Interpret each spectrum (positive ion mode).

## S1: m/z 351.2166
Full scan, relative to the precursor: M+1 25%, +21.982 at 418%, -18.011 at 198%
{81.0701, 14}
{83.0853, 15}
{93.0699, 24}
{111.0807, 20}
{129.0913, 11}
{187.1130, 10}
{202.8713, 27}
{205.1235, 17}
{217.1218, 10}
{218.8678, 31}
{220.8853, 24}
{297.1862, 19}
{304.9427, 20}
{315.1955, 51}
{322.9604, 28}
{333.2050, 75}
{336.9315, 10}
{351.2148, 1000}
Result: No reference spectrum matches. No confident formula. Precursor loses 2 H2O to 315.1955, 3 H2O to 297.1862. Small ions: 129.0913 C7H13O2+, 111.0807 C7H11O+, 93.0699 C7H9+, 83.0853 C6H11+, 81.0701 C6H9+. Elutes at 709 s. CE 32.

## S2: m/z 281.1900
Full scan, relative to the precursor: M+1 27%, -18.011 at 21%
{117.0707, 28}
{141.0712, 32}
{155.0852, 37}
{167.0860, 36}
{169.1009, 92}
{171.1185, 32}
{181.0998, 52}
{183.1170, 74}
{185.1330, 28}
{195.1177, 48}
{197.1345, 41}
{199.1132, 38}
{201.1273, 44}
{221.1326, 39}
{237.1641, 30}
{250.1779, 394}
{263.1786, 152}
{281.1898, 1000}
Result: Best ion formula, uncertain: C20H25O+. Elutes at 709 s. CE 32.

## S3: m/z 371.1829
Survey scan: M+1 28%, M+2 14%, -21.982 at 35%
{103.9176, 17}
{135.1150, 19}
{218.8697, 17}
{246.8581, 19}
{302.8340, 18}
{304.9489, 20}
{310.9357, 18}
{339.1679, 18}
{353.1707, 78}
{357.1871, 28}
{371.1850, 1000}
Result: Best ion formula, uncertain: C20H28NaO5+. This scan alone may not settle the call. Elutes at 709 s. CE 32.

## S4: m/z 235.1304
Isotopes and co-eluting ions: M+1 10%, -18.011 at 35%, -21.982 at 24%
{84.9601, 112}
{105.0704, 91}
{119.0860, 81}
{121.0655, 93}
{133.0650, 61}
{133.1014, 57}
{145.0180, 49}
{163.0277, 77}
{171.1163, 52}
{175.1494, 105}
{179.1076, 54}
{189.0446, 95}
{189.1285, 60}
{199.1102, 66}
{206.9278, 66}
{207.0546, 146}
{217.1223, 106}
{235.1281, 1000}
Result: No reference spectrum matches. No confident formula. Precursor loses 2 H2O to 199.1102. Small ions: 171.1163 C13H15+. Elutes at 710 s. CE 32.

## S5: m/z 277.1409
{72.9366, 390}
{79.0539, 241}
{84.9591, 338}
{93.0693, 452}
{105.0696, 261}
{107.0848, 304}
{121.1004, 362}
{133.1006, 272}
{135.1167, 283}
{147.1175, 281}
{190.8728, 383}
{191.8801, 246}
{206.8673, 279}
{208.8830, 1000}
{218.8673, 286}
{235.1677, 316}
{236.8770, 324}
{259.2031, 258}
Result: Ion formula C14H22NaO4+; adduct and structure open. This ion alone may not settle the call. The spectrum may be mixed. Elutes at 710 s. CE 32.

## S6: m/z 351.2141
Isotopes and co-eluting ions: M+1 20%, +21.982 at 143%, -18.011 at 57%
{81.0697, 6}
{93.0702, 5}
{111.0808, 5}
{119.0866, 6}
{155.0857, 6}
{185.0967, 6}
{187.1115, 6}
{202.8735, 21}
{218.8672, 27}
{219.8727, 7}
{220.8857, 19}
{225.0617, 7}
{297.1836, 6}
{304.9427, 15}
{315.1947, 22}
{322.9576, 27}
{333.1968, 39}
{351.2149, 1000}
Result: Best ion formula, uncertain: C18H32NaO5+. This scan alone may not settle the call. Elutes at 710 s. CE 32.

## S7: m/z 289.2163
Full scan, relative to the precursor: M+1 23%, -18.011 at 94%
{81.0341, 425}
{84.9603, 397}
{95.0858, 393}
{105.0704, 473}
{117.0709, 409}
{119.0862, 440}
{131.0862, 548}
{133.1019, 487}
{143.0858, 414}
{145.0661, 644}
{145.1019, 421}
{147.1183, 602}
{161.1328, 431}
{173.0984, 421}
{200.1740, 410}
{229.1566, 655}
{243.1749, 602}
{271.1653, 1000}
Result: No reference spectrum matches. No confident formula. Precursor loses C2H6O to 243.1749. Small ions: 161.1328 C12H17+, 145.1019 C11H13+, 143.0858 C11H11+, 131.0862 C10H11+, 119.0862 C9H11+, 105.0704 C8H9+, 95.0858 C7H11+, 81.0341 C5H5O+. Elutes at 711 s. CE 32.

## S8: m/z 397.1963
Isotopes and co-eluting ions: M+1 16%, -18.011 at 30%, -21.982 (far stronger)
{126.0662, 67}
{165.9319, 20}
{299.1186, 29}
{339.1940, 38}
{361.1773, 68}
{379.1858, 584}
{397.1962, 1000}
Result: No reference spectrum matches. No confident formula. Precursor loses H2O to 379.1858. Small ions: 126.0662 C5H8N3O+. Elutes at 711 s. CE 32.

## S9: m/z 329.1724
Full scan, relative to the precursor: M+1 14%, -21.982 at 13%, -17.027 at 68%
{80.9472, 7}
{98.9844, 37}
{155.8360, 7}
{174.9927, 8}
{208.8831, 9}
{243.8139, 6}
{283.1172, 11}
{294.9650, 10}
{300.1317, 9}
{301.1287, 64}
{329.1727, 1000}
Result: Best ion formula, uncertain: C18H26NaO4+. This scan alone may not settle the call. Elutes at 711 s. CE 32.

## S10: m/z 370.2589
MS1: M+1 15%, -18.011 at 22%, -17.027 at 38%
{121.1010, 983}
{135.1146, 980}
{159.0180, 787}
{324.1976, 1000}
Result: Best ion formula, uncertain: C20H36NO5+. Elutes at 711 s. CE 32.

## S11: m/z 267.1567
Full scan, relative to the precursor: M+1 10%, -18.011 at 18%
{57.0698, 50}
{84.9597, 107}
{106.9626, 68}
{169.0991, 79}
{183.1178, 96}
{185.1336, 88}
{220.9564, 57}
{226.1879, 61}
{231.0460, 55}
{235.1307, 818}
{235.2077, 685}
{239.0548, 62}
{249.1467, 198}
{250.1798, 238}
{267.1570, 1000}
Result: Best ion formula, uncertain: C13H24NaO4+. This scan alone may not settle the call. Elutes at 712 s. CE 32.

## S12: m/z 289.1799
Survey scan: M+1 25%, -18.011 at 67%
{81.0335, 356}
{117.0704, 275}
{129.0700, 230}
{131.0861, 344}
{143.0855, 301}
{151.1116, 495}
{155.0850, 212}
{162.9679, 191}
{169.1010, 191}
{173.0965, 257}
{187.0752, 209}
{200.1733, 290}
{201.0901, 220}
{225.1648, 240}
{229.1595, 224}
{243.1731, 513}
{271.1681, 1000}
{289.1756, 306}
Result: Ion formula C18H25O3+; adduct and structure open. (p = 0.99). Elutes at 712 s. CE 32.
Peak formulas, by exact mass: 81.0335 = C5H5O+ | 117.0704 = C9H9+ (loss of C9H16O3) | 129.0700 = C10H9+ (loss of C8H16O3) | 131.0861 = C10H11+ (loss of C8H14O3) | 143.0855 = C11H11+ (loss of C7H14O3) | 151.1116 = C10H15O+ (loss of C8H10O2) | 155.0850 = C12H11+ (loss of C6H14O3) | 169.1010 = C13H13+ (loss of C5H12O3) | 173.0965 = C12H13O+ (loss of C6H12O2) | 187.0752 = C12H11O2+ (loss of C6H14O) | 225.1648 = C17H21+ (loss of CH2O2 + H2O) | 229.1595 = C16H21O+ (loss of C2H4O2)

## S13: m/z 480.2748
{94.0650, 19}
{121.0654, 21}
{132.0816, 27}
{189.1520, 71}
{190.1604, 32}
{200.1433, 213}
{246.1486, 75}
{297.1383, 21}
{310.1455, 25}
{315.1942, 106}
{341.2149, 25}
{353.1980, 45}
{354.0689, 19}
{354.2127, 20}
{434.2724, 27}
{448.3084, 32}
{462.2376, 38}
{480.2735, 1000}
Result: Ion C29H38NO5+, likely [M+H]+ of C29H37NO5; structure open. (p = 0.73) The spectrum may be mixed. Elutes at 712 s. CE 32.
Peak formulas, by exact mass: 94.0650 = C6H8N+ | 121.0654 = C8H9O+ | 132.0816 = C9H10N+ | 189.1520 = C13H19N+• | 200.1433 = C14H18N+ | 246.1486 = C15H20NO2+ | 341.2149 = C25H27N+• | 353.1980 = C22H27NO3+• | 480.2735 = C29H38NO5+ (precursor)

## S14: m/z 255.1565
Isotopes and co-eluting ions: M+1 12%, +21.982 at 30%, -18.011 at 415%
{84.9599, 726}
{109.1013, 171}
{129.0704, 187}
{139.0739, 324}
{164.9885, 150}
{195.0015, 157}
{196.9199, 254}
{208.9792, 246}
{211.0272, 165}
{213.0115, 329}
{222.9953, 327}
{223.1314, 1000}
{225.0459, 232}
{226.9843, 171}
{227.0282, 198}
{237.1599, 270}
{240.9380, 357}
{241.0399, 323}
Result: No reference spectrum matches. No confident formula. Precursor loses CH4O to 223.1314. Elutes at 712 s. CE 32.

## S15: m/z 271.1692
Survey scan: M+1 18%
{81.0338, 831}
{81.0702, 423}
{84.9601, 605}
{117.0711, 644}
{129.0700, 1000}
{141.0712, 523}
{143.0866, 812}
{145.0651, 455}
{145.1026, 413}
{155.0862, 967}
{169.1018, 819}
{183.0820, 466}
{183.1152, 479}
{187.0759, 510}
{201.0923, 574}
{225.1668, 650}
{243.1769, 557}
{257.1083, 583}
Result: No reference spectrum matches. Ranked ion formulas (unconfirmed): C18H23O2+ (score 0.78, explains 46%). If C18H23O2+: fragment formulas: 187.0759 C12H11O2+, 169.1018 C13H13+, 155.0862 C12H11+, 145.0651 C10H9O+, 129.0700 C10H9+, 81.0702 C6H9+, 81.0338 C5H5O+. Elutes at 713 s. CE 32.

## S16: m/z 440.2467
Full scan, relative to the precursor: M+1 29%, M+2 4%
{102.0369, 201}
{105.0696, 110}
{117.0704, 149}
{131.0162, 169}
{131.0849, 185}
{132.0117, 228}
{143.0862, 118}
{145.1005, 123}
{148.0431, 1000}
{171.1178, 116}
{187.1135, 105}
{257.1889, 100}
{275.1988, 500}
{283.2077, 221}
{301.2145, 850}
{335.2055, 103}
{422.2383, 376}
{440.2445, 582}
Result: Ion C23H38NO5S+, likely [M+H]+ of C23H37NO5S; structure open. (p = 0.75). Elutes at 713 s. CE 32.
Peak formulas, by exact mass: 102.0369 = C4H8NS+ | 105.0696 = C8H9+ | 117.0704 = C9H9+ | 131.0162 = C5H7O2S+ | 131.0849 = C10H11+ | 132.0117 = C4H6NO2S+ | 143.0862 = C11H11+ | 145.1005 = C11H13+ | 148.0431 = C5H10NO2S+ | 171.1178 = C13H15+ | 440.2445 = C23H38NO5S+ (precursor)
Ranked candidates for C23H37NO5S [M+H]+: LTE4, CCCCCC=CCC=CC=CC=CC(SCC(N)C(=O)O)C(O)CCCC(=O)O 0.17 | not listed 0.83

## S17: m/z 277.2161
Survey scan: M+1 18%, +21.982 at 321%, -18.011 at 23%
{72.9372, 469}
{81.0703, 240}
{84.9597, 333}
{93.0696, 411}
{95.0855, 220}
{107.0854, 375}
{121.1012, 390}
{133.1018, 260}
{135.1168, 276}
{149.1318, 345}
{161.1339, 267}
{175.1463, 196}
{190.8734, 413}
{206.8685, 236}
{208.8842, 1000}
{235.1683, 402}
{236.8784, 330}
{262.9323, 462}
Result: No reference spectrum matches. No confident formula. Precursor loses C3H6 to 235.1683. Small ions: 135.1168 C10H15+, 133.1018 C10H13+, 121.1012 C9H13+, 107.0854 C8H11+, 95.0855 C7H11+, 93.0696 C7H9+, 81.0703 C6H9+. Elutes at 714 s. CE 32.

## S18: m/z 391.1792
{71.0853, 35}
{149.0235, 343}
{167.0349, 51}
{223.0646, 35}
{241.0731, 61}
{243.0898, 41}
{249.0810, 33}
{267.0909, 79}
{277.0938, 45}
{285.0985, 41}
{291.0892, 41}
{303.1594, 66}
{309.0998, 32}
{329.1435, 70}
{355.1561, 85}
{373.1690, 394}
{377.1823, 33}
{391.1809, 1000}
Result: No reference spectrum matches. No confident formula. Precursor loses H2O to 373.1690. Small ions: 71.0853 C5H11+. The spectrum may be mixed. Elutes at 714 s. CE 32.

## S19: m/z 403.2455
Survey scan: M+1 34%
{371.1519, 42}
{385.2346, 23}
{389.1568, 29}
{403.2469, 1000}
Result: Best ion formula, uncertain: C22H36NaO5+. Elutes at 715 s. CE 32.

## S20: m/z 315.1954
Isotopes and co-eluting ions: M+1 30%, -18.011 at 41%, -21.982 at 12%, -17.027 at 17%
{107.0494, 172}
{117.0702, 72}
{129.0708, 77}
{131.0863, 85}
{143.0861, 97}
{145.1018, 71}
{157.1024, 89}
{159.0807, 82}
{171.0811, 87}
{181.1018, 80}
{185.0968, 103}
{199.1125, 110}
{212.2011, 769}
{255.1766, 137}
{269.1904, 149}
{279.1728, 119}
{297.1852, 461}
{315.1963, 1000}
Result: Ion formula C20H27O3+; adduct and structure open. (p = 0.99). Elutes at 715 s. CE 32.
Peak formulas, by exact mass: 107.0494 = C7H7O+ | 117.0702 = C9H9+ (loss of C11H18O3) | 129.0708 = C10H9+ (loss of C10H18O3) | 131.0863 = C10H11+ (loss of C10H16O3) | 143.0861 = C11H11+ (loss of C9H16O3) | 145.1018 = C11H13+ (loss of C9H14O3) | 159.0807 = C11H11O+ (loss of C9H16O2) | 171.0811 = C12H11O+ (loss of C8H16O2) | 181.1018 = C14H13+ (loss of C6H14O3) | 185.0968 = C13H13O+ (loss of C7H14O2) | 199.1125 = C14H15O+ (loss of C6H12O2) | 269.1904 = C19H25O+ (loss of CH2O2) | 297.1852 = C20H25O2+ (loss of H2O) | 315.1963 = C20H27O3+ (precursor)
Ranked candidates for C20H26O3 [M+H]+: CC12CCC3C4CCC(=O)C=C4C=CC3C1CCC2CC(=O)O 0.04 | Kahweol, CC12C=Cc3occc3C1CCC13CC(CCC12)C(O)(CO)C3 0.04 | CC1(O)CCC2C3C=CC4=CC(=O)CCC4(C=O)C3CCC21C 0.03 | not listed 0.89

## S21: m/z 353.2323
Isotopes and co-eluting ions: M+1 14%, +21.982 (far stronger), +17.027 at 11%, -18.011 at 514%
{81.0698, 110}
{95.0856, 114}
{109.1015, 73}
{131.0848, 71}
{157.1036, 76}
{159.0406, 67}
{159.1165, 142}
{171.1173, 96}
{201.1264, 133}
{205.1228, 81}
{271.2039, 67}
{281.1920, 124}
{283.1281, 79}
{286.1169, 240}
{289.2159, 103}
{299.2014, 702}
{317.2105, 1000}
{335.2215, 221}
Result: Ion C20H33O5+, likely [M+H]+ of C20H32O5; structure open. (p = 0.73). Elutes at 715 s. CE 32.
Peak formulas, by exact mass: 81.0698 = C6H9+ | 95.0856 = C7H11+ | 109.1015 = C8H13+ | 131.0848 = C10H11+ | 159.1165 = C12H15+ (loss of C8H18O5) | 171.1173 = C13H15+ (loss of C7H18O5) | 205.1228 = C13H17O2+ (loss of C7H16O3) | 289.2159 = C19H29O2+ (loss of CH2O2 + H2O) | 299.2014 = C20H27O2+ (loss of 3 H2O) | 317.2105 = C20H29O3+ (loss of 2 H2O) | 335.2215 = C20H31O4+ (loss of H2O)
Ranked candidates for C20H32O5 [M+H]+: 15-keto Prostaglandin E1, CCCCCC(=O)C=CC1C(O)CC(=O)C1CCCCCCC(=O)O 0.15 | 20-hydroxy prostaglandin A1, O=C(O)CCCCCCC1C(=O)C=CC1C=CC(O)CCCCCO 0.08 | not listed 0.77

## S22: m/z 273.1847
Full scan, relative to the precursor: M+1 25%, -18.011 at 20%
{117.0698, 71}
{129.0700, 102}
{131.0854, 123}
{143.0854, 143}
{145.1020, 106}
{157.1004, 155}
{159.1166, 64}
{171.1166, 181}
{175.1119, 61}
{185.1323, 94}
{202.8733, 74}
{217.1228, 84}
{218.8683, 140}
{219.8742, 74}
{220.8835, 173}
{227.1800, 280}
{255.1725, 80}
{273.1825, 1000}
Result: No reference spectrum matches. No confident formula. Precursor loses CH2O2 to 227.1800, C4H8 to 217.1228. Small ions: 171.1166 C13H15+, 159.1166 C12H15+, 143.0854 C11H11+, 131.0854 C10H11+, 129.0700 C10H9+, 117.0698 C9H9+. Elutes at 715 s. CE 32.

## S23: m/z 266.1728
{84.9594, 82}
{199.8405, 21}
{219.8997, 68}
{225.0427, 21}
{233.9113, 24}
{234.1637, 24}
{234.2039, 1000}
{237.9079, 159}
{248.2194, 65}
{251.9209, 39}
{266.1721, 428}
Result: Reads as inorganic or metal-containing ion. This scan alone may not settle the call. (p = 0.78) The spectrum may be mixed. Elutes at 715 s. CE 32.

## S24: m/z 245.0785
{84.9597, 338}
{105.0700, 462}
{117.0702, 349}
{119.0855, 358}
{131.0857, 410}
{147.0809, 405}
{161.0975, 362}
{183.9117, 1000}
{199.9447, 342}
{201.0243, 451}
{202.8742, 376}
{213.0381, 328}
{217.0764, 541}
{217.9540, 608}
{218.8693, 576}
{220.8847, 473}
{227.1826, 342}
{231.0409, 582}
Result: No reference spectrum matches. No confident formula. Small ions: 131.0857 C10H11+, 119.0855 C9H11+, 117.0702 C9H9+, 105.0700 C8H9+. The spectrum may be mixed. Elutes at 715 s. CE 32.

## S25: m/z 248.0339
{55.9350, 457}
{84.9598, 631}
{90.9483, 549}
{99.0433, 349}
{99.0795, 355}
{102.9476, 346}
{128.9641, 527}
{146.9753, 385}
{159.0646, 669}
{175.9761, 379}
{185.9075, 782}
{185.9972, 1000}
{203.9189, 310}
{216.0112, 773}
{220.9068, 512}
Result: Reads as inorganic or metal-containing ion. (p = 0.80). Elutes at 715 s. CE 32.

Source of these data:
Instrument: Thermo Q Exactive HF-X Orbitrap
Run type: pooled QC
Sample metadata: material: Seminal plasma; chromatography: Reversed phase; Acquity UPLC HSS T3 C18 (100 x 2.1mm, 1.8um)
Dataset: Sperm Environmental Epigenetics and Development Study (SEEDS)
